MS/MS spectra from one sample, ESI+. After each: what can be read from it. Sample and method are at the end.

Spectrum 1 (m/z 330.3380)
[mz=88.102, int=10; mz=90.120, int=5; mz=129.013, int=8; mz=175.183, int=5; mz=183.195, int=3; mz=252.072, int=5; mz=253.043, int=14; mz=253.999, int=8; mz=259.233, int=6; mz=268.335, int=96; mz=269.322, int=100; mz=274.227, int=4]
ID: Ion formula probably C20H44NO2+. This scan alone may not settle the call. RT 13.6 min.

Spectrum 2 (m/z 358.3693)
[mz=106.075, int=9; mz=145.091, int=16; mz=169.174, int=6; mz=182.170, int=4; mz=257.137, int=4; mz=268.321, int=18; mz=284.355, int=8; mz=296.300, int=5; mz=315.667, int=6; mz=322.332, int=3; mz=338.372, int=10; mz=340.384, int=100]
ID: Ion formula probably C22H48NO2+. Much of the strong signal is not assigned to this ion. RT 13.7 min.

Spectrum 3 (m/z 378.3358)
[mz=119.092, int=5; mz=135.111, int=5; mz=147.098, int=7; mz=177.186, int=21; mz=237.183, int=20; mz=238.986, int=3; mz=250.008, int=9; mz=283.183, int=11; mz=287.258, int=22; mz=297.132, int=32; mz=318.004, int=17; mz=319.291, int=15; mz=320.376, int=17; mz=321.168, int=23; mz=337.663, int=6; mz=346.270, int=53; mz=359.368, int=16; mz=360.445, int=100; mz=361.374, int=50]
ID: Ion formula C22H45NNaO2+; adduct and structure open. This ion alone may not settle the call. Much of the strong signal is not assigned to this ion. RT 13.7 min.

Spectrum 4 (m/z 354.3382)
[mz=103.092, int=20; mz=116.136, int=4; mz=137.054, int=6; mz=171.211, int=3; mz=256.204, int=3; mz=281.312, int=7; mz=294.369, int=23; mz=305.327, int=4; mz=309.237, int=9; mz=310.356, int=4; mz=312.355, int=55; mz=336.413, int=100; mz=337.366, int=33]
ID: Ion formula probably C22H44NO2+. This scan alone may not settle the call. Much of the strong signal is not assigned to this ion. RT 13.7 min.

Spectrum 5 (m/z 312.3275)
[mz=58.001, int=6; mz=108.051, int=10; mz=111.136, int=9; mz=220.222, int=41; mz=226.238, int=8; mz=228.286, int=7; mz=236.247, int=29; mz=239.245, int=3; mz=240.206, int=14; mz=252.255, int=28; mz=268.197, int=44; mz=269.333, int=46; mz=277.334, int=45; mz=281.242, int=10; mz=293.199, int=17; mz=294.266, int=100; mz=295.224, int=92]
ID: Ion formula probably C20H42NO+. This scan alone may not settle the call. Much of the strong signal is not assigned to this ion. RT 13.7 min.

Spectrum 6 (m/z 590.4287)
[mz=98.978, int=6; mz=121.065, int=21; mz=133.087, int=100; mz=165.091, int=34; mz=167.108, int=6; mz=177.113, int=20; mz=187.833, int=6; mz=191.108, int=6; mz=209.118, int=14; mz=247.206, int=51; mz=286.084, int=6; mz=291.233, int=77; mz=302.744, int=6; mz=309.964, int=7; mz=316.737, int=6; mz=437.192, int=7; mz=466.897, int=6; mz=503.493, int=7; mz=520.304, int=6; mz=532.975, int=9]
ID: [M+NH4]+ of C31H56O9; a weak lead is CCCCCCCCCc1ccc(OCCOCCOCCOCCOCCOCCOCCOCCO)cc1 or something close to it. Estimated probability 0.52. RT 13.8 min.
Fragment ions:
  121.065 = C8H9O+
  165.091 = C10H13O2+
  167.108 = C10H15O2+
  191.108 = C12H15O2+
  209.118 = C12H17O3+
  247.206 = C17H27O+
  291.233 = C19H31O2+
Ranked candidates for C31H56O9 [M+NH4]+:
  0.33 CCCCCCCCCc1ccc(OCCOCCOCCOCCOCCOCCOCCOCCO)cc1
  0.04 CCC(C)CCC(CC)c1ccc(OCCOCCOCCOCCOCCOCCOCCOCCO)cc1
  0.04 CCCCCCC(C)(C)c1ccc(OCCOCCOCCOCCOCCOCCOCCOCCO)cc1
  0.03 CCCCC(CCCC)c1ccc(OCCOCCOCCOCCOCCOCCOCCOCCO)cc1
  0.56 other

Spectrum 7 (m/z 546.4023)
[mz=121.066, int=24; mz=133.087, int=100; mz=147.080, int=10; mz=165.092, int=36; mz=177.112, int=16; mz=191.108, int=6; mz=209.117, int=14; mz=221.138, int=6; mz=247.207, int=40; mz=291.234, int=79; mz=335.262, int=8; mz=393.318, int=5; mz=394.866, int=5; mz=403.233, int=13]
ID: [M+NH4]+ of C29H52O8; a weak lead is CCCCCCCCCc1ccc(OCCOCCOCCOCCOCCOCCOCCO)cc1 or something close to it. Estimated probability 0.51. RT 13.8 min.
Fragment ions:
  121.066 = C8H9O+
  147.080 = C10H11O+
  165.092 = C10H13O2+
  191.108 = C12H15O2+
  209.117 = C12H17O3+
  247.207 = C17H27O+
  291.234 = C19H31O2+
  403.233 = C20H35O8+
Ranked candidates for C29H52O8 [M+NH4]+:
  0.21 CCCCCCCCCc1ccc(OCCOCCOCCOCCOCCOCCOCCO)cc1
  0.17 CCCCCCC(C)(C)c1ccc(OCCOCCOCCOCCOCCOCCOCCO)cc1
  0.62 other

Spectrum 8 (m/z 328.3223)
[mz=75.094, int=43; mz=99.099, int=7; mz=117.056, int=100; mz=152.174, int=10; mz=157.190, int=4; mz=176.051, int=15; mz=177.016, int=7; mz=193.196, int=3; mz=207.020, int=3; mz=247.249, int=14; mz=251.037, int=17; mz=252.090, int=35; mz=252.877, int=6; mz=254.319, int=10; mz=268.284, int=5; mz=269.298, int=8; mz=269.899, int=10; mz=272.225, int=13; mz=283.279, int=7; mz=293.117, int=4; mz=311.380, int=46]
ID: Ion formula C20H42NO2+; adduct and structure open. Much of the strong signal is not assigned to this ion. RT 13.8 min.

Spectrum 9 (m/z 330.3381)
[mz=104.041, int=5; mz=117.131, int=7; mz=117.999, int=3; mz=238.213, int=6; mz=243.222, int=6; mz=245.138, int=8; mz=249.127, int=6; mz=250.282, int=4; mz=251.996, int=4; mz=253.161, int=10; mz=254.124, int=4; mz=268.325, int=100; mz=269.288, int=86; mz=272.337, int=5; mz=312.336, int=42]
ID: Ion formula probably C20H44NO2+. Much of the strong signal is not assigned to this ion. RT 13.8 min.

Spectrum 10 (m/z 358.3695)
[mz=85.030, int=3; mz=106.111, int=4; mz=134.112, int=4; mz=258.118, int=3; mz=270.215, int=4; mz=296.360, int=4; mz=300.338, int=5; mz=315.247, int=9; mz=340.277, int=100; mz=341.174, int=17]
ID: Ion formula probably C22H48NO2+. Much of the strong signal is not assigned to this ion. RT 13.8 min.

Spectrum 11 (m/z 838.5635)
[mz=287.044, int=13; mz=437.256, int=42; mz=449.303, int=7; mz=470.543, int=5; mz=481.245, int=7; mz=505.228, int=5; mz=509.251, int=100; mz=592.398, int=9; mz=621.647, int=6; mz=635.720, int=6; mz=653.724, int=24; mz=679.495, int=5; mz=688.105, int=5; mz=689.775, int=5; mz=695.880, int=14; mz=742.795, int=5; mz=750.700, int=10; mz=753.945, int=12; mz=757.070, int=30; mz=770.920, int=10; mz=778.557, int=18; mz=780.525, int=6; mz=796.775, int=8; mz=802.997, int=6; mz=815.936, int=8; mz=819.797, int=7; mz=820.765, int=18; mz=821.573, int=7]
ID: Ion formula probably C46H81NO10P+. RT 14.0 min.
Fragment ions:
  287.044 = C14H9NO6+•
  437.256 = C24H37O7+
  449.303 = C23H46O6P+
  509.251 = C23H42O10P+
  592.398 = C30H59NO8P+
  778.557 = C45H79O8P+•

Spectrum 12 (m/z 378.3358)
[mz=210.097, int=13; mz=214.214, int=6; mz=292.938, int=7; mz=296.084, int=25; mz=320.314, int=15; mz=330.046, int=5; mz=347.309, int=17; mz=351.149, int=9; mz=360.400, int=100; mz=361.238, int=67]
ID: Ion formula probably C22H45NNaO2+. This ion alone may not settle the call. Much of the strong signal is not assigned to this ion. RT 14.1 min.

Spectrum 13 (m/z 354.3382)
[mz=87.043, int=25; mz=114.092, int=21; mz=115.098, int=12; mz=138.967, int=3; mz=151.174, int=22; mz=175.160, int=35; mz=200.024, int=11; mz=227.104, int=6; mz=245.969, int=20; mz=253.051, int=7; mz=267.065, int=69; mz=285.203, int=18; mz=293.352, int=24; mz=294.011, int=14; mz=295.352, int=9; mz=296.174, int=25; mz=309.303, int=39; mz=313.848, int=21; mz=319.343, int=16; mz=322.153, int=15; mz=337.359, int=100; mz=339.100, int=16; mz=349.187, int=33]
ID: Ion formula probably C22H44NO2+. Much of the strong signal is not assigned to this ion. RT 14.1 min.

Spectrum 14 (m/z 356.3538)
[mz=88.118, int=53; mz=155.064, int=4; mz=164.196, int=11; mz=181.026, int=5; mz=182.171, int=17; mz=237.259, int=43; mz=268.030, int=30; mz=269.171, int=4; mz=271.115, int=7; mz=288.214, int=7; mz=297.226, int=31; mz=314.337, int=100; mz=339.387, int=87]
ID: Ion formula C22H46NO2+; adduct and structure open. Much of the strong signal is not assigned to this ion. RT 14.1 min.

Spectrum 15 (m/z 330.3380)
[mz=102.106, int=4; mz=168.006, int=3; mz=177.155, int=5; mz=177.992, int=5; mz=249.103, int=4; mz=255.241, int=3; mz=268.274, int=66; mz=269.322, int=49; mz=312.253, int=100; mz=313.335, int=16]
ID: Ion formula probably C20H44NO2+. RT 14.1 min.

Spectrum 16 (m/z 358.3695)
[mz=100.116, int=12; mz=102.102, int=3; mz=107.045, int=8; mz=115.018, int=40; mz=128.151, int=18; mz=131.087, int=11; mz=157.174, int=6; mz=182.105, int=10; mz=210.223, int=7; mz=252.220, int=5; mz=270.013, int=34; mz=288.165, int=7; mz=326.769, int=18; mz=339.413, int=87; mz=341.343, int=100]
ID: [M+NH4]+ of C22H44O2; a weak lead is behenic-acid, CCCCCCCCCCCCCCCCCCCCCC(=O)O or something close to it. RT 14.2 min.

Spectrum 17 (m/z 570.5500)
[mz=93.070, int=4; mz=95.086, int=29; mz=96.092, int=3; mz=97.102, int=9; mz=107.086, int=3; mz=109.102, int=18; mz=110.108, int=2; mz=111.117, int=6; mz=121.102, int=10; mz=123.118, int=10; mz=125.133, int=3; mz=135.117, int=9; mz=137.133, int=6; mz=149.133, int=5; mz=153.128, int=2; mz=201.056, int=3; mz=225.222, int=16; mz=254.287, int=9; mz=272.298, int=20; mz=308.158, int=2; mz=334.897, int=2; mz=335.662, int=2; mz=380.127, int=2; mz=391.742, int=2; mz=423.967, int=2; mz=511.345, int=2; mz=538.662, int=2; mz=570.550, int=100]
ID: Low-mass fragments fit 153.128 C10H17O+, 149.133 C11H17+, 137.133 C10H17+, 135.117 C10H15+, 125.133 C9H17+, 123.118 C9H15+, 121.102 C9H13+, 111.117 C8H15+, 109.102 C8H13+, 107.086 C8H11+, 97.102 C7H13+, 95.086 C7H11+, 93.070 C7H9+. RT 14.2 min.

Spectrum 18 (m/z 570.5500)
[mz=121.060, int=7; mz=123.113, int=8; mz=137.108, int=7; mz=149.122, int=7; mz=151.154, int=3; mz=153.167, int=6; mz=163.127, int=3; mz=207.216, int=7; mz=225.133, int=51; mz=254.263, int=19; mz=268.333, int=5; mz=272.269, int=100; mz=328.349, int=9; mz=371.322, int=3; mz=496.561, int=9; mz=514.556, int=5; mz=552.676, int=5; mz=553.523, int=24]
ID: Losses from the precursor: NH3 to 553.523. Low-mass fragments fit 137.108 C8H13N2+. RT 14.2 min.

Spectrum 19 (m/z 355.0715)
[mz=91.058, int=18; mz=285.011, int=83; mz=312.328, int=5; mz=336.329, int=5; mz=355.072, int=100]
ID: Likely siloxane background ion. This scan alone may not settle the call. Estimated probability 0.93. RT 14.3 min.

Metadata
Sample origin: Homo sapiens
Acquired on: LTQ Orbitrap Velos
Preparation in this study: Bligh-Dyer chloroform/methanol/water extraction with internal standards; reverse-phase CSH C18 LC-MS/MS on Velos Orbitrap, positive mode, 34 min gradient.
Treatment: viral protein orf7a plasmid
Time: 48 h
Material: cells
Strain: HEK293T
Title: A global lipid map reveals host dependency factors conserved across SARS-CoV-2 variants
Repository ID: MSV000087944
